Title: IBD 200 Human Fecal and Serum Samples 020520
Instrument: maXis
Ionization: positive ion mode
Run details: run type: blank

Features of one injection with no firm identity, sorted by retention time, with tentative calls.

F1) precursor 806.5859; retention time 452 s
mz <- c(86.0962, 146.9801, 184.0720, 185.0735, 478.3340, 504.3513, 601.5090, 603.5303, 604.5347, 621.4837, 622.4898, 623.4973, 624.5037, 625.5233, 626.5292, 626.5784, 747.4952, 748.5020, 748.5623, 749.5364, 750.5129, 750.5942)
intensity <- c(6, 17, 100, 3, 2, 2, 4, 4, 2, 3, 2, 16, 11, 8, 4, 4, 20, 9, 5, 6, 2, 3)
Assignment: Tentative composition C45H86KNO6P+. This ion alone may not settle the call.
Peaks:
  86.0962 C5H12N+
  748.5020 C41H76KNO6P+ (C4H10 lost)

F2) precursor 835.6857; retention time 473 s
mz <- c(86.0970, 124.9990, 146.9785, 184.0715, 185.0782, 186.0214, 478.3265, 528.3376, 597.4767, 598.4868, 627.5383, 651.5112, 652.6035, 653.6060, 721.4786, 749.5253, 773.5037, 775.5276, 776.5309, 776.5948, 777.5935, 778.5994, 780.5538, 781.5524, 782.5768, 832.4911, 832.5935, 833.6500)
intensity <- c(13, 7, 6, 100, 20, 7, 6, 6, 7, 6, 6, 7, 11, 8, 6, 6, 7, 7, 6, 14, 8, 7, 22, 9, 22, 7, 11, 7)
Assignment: Tentative composition C46H96N2O8P+.
Peaks:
  86.0970 C5H12N+
  478.3265 C24H49NO6P+
  598.4868 C31H69NO7P+
  651.5112 C34H72N2O7P+
  652.6035 C44H78NO2+

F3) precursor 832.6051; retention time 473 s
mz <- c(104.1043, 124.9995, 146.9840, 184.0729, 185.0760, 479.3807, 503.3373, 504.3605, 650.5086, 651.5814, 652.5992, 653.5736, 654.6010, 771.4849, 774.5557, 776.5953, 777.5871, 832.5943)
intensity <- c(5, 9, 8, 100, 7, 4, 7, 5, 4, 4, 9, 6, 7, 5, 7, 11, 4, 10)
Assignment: A weak lead: PS 39:1, C45H86NO10P, [M+H]+. A better scan would help confirm this.
Peaks:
  124.9995 C2H6O4P+
  146.9840 C4H4O4P+
  503.3373 C23H52O9P+
  651.5814 C41H80O3P+
  774.5557 C42H81NO9P+ (C3H6O lost)

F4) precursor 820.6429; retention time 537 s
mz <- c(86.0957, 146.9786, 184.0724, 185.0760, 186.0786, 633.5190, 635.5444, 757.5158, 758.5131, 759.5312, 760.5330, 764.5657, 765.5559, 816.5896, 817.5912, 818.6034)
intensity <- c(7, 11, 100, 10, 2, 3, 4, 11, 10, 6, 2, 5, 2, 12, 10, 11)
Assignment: Tentative composition C45H91NO9P+.
Peaks:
  86.0957 C5H12N+

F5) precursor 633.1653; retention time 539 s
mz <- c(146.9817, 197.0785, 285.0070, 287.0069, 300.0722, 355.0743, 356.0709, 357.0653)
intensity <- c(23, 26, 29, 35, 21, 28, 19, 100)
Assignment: Reads as siloxane background ion. A better scan would help confirm this.

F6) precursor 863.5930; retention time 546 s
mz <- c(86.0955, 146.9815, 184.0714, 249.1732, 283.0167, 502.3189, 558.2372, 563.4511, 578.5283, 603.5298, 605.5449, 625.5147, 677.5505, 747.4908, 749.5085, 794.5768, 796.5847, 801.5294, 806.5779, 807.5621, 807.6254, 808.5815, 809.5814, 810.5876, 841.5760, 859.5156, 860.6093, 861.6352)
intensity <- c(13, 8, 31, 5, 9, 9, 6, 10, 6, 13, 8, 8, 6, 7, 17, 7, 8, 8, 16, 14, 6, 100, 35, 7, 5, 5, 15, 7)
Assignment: A weak lead: PC 40:8;O, C48H80NO9P, [M+NH4]+.
Peaks:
  86.0955 C5H12N+
  796.5847 C45H83NO8P+ (C3HNO lost)
  808.5815 C46H83NO8P+ (C2HNO lost)
  809.5814 C45H82N2O8P+ (C3H2O lost)

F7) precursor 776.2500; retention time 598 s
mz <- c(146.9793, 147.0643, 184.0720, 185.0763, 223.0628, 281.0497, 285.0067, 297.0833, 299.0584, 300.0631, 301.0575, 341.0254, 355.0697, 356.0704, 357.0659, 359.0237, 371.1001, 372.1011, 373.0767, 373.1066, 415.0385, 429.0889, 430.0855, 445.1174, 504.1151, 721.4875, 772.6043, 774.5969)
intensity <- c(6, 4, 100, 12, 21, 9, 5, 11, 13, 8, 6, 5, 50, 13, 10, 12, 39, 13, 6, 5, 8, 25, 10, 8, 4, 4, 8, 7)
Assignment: Reads as siloxane background ion. A better scan would help confirm this.

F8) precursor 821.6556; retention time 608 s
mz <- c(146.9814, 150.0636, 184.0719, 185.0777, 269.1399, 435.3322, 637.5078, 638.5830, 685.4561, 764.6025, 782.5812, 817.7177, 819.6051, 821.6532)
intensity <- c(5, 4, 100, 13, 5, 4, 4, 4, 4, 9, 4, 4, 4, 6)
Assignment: A weak lead: SM 43:5;O2, C48H89N2O6P, [M+H]+.
Peaks:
  764.6025 C45H83NO6P+ (C3H7N lost)
  821.6532 C48H90N2O6P+ (precursor)

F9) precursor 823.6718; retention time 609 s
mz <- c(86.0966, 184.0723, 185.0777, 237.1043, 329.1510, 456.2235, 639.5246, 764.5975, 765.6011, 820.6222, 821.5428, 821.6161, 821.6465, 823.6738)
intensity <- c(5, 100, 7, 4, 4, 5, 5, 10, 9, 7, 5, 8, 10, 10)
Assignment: Ion C48H92N2O6P+, likely [M+H]+ of C48H91N2O6P; structure open.
Peaks:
  86.0966 C5H12N+
  764.5975 C45H83NO6P+ (C3H9N lost)
  823.6738 C48H92N2O6P+ (precursor)

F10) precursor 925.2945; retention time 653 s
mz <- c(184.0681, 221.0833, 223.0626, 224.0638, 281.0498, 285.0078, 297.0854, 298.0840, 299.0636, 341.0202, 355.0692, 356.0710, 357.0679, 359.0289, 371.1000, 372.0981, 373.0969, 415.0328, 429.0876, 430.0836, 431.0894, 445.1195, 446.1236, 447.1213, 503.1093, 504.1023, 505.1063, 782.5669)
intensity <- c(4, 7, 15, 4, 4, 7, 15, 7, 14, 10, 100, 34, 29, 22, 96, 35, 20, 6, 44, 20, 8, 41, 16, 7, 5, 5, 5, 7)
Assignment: Reads as siloxane background ion.

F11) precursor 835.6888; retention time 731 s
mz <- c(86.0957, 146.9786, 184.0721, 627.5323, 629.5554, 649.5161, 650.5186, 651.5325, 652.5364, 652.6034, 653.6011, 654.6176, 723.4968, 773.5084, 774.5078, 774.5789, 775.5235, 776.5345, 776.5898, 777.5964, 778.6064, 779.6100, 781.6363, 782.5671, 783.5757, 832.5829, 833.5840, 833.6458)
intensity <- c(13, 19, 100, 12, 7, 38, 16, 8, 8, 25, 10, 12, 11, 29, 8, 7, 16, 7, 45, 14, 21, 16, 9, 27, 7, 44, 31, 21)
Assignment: Ion C46H96N2O8P+, likely [M+NH4]+ of C46H92NO8P; structure open.

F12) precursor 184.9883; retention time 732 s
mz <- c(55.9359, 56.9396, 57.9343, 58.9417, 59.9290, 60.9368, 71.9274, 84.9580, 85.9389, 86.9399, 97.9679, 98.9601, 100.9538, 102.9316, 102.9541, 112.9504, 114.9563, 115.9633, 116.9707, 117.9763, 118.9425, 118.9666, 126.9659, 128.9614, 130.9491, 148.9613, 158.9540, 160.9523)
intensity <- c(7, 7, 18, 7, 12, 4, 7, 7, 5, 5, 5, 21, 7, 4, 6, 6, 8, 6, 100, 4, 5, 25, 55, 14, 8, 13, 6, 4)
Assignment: Reads as inorganic or metal-containing ion.

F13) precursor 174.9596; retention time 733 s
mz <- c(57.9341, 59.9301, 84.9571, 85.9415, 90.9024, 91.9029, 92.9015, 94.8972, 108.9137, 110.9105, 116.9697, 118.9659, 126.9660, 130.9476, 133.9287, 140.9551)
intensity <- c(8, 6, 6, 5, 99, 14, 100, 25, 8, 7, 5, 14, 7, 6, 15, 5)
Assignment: Reads as inorganic or metal-containing ion.

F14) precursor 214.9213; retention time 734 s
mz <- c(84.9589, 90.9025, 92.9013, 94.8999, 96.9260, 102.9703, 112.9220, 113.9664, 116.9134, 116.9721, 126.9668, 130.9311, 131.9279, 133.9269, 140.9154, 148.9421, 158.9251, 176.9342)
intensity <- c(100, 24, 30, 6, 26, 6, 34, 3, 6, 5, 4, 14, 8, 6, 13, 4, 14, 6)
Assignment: Reads as inorganic or metal-containing ion.
